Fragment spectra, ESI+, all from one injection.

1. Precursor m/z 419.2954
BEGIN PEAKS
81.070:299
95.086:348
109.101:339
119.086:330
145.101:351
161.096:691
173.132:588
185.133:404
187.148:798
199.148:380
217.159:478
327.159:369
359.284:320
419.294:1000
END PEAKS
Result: Best ion formula, uncertain: C29H39O2+. May be an in-source fragment. Retention 4.7 min.
Fragment ions: 81.070 C6H9+; 95.086 C7H11+; 109.101 C8H13+; 119.086 C9H11+; 145.101 C11H13+; 161.096 C11H13O+; 173.132 C13H17+; 185.133 C14H17+; 187.148 C14H19+; 199.148 C15H19+; 217.159 C15H21O+; 419.294 C29H39O2+ precursor

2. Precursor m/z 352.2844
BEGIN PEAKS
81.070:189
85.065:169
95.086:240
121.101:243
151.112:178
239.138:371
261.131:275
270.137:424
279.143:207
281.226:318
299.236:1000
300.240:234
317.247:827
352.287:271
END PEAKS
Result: Ion C21H38NO3+, likely [M+NH4]+ of C21H34O3; structure open. Retention 4.7 min.
Fragment ions: 81.070 C6H9+; 85.065 C5H9O+; 95.086 C7H11+; 151.112 C10H15O+; 281.226 C21H29+ loss of H9NO3; 299.236 C21H31O+ loss of 2 H2O + NH3; 317.247 C21H33O2+ loss of H2O + NH3; 352.287 C21H38NO3+ precursor
Possible structures for C21H34O3 [M+NH4]+ (probability): CC(=O)C1CCC2C3CC(O)C4CC(O)CCC4(C)C3CCC12C (27%); 5alpha-pregnan-3alpha,11beta-diol-20-one, CC(=O)C1CCC2C3CCC4CC(O)CCC4(C)C3C(O)CC12C (20%); 3alpha,12alpha-Dihydroxy-5beta-pregnan-20-one, CC(=O)C1CCC2C3CCC4CC(O)CCC4(C)C3CC(O)C12C (10%); CC(=O)C1CCC2C3CCC4CC(O)(O)CCC4(C)C3CCC12C (6%); 3beta,14beta-dihydroxy-5beta-pregnane-20-one, CC(=O)C1CCC2(O)C3CCC4CC(O)CCC4(C)C3CCC12C (5%); other (32%)

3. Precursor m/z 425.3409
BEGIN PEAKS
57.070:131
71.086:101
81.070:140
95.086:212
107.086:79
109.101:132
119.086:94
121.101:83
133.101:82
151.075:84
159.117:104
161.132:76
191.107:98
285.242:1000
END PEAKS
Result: Composition C29H45O2+; not identified further. Much of the strong signal is not assigned to this ion. Retention 4.8 min.

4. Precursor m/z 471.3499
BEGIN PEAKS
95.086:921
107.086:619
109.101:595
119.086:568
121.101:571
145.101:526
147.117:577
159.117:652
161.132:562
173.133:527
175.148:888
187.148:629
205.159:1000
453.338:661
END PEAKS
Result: Ion C30H47O4+, likely [M+H]+ of C30H46O4; structure open. Likely class: Prenol lipids. A better scan would help confirm this. Retention 4.8 min.
Fragment ions: 95.086 C7H11+; 107.086 C8H11+; 109.101 C8H13+; 119.086 C9H11+; 145.101 C11H13+; 147.117 C11H15+; 159.117 C12H15+; 161.132 C12H17+; 173.133 C13H17+; 175.148 C13H19+; 187.148 C14H19+; 205.159 C14H21O+; 453.338 C30H45O3+ loss of H2O
Possible structures for C30H46O4 [M+H]+ (probability): C=C(C)C1CCC2(C(=O)O)CCC3(C)C(CCC4C5(C)CCC(=O)C(C)(C)C5C(O)CC43C)C12 (8%); Gypsogenin, CC1(C)CCC2(C(=O)O)CCC3(C)C(=CCC4C5(C)CCC(O)C(C)(C=O)C5CCC43C)C2C1 (6%); other (86%)

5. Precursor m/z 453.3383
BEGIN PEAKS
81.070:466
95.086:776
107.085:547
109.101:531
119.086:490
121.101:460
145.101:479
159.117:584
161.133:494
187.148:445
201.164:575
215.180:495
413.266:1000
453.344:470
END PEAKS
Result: Composition C30H45O3+; not identified further. Retention 4.8 min.
Fragment ions: 81.070 C6H9+; 95.086 C7H11+; 107.085 C8H11+; 109.101 C8H13+; 119.086 C9H11+; 145.101 C11H13+; 159.117 C12H15+; 161.133 C12H17+; 187.148 C14H19+; 201.164 C15H21+; 215.180 C16H23+

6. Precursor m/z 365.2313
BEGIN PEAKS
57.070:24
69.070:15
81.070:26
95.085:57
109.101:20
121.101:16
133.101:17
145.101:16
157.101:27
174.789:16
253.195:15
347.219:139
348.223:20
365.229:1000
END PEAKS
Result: Ion C19H34NaO5+, likely [M+Na]+ of C19H34O5; structure open. Retention 4.8 min.
Fragment ions: 57.070 C4H9+; 69.070 C5H9+; 81.070 C6H9+; 95.085 C7H11+; 109.101 C8H13+; 133.101 C10H13+; 145.101 C11H13+; 157.101 C12H13+; 347.219 C19H32NaO4+ loss of H2O; 365.229 C19H34NaO5+ precursor

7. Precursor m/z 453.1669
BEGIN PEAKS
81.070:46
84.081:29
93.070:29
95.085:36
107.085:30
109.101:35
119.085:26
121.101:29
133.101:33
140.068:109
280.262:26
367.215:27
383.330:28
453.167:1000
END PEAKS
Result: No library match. Formula: undetermined. By mass alone: 133.101 C10H13+, 119.085 C9H11+, 109.101 C8H13+, 107.085 C8H11+, 95.085 C7H11+, 93.070 C7H9+, 84.081 C5H10N+, 81.070 C6H9+. Possible markers: 84.081 (lysine or pipecolate immonium). Retention 4.8 min.

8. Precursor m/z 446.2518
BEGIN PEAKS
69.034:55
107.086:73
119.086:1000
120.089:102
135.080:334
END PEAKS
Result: Ion C25H36NO6+, likely [M+NH4]+ of C25H32O6; structure open. Retention 4.8 min.
Fragment ions: 69.034 C4H5O+; 107.086 C8H11+; 119.086 C9H11+; 135.080 C9H11O+
Possible structures for C25H32O6 [M+NH4]+ (probability): Cc1ccc(C2OC(C(O)CO)C3OC(c4ccc(C)c(C)c4)OC(C)C3O2)cc1C (13%); Cc1ccc(C2OC3COC(c4ccc(C(C)C)cc4)OC3C(C(O)CO)O2)cc1C (9%); Cc1ccc(C2OCC3OC(c4ccc(C(C)C)cc4)OC(C(O)CO)C3O2)cc1C (5%); other (73%)

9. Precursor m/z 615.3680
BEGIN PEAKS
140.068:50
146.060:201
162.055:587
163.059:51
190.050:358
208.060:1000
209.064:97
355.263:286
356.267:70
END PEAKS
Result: Best ion formula, uncertain: C34H51N2O8+. Likely class: Steroids and steroid derivatives. Retention 4.8 min.
Fragment ions: 146.060 C9H8NO+; 162.055 C9H8NO2+; 190.050 C10H8NO3+; 208.060 C10H10NO4+; 355.263 C24H35O2+

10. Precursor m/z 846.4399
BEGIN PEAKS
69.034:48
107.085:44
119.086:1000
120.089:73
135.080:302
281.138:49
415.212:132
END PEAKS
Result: Best ion formula, uncertain: C48H64NO12+. Another ion of the same compound would help confirm this. Retention 4.8 min.
Fragment ions: 69.034 C4H5O+; 107.085 C8H11+; 119.086 C9H11+; 135.080 C9H11O+; 281.138 C15H21O5+; 415.212 C24H31O6+

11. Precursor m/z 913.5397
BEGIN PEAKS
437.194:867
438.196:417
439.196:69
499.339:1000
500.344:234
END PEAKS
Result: Best ion formula, uncertain: C47H78NO16+. What was isolated is the M+1 isotope of that ion. Retention 4.9 min.

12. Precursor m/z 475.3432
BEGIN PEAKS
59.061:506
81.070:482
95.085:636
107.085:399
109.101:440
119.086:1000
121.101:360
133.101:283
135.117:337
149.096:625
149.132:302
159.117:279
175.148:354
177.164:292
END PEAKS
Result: Best ion formula, uncertain: C29H47O5+. Retention 4.9 min.
Fragment ions: 81.070 C6H9+; 95.085 C7H11+; 107.085 C8H11+; 109.101 C8H13+; 119.086 C9H11+; 133.101 C10H13+; 135.117 C10H15+; 149.096 C10H13O+; 149.132 C11H17+; 159.117 C12H15+; 175.148 C13H19+; 177.164 C13H21+
Possible structures for C29H46O5 [M+H]+ (probability): 16-Desacetylfusidic acid, CC(C)=CCCC(C(=O)O)=C1C(O)CC2(C)C1CC(O)C1C3(C)CCC(O)C(C)C3CCC12C (14%); other (86%)

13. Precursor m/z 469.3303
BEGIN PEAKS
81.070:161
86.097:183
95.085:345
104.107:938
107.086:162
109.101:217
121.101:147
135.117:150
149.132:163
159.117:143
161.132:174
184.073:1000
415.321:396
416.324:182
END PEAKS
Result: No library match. Formula: undetermined. By mass alone: 161.132 C12H17+, 159.117 C12H15+, 149.132 C11H17+, 135.117 C10H15+, 109.101 C8H13+, 107.086 C8H11+, 104.107 C5H14NO+, 95.085 C7H11+, 86.097 C5H12N+, 81.070 C6H9+. Possible markers: 104.107 (choline). Retention 4.9 min.

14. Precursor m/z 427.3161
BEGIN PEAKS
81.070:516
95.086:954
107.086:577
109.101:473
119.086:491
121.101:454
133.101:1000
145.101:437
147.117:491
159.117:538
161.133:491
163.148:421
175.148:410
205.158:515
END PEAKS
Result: Best ion formula, uncertain: C28H43O3+. Retention 4.9 min.
Fragment ions: 81.070 C6H9+; 95.086 C7H11+; 107.086 C8H11+; 109.101 C8H13+; 119.086 C9H11+; 133.101 C10H13+; 145.101 C11H13+; 147.117 C11H15+; 159.117 C12H15+; 161.133 C12H17+; 163.148 C12H19+; 175.148 C13H19+; 205.158 C14H21O+

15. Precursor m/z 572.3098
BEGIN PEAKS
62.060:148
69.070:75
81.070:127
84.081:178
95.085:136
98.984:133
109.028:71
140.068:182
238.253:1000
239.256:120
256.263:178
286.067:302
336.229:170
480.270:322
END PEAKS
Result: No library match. Formula: undetermined. By mass alone: 95.085 C7H11+, 84.081 C5H10N+, 81.070 C6H9+, 69.070 C5H9+, 62.060 C2H8NO+. Possible markers: 84.081 (lysine or pipecolate immonium). Retention 4.9 min.

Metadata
Organism: Mus musculus
Mass spectrometer: Q Exactive
Study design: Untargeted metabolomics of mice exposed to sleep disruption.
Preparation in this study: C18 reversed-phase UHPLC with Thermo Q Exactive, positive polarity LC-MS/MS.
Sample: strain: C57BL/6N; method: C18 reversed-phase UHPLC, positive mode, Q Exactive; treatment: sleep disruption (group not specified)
Title: ONR MouseStudy
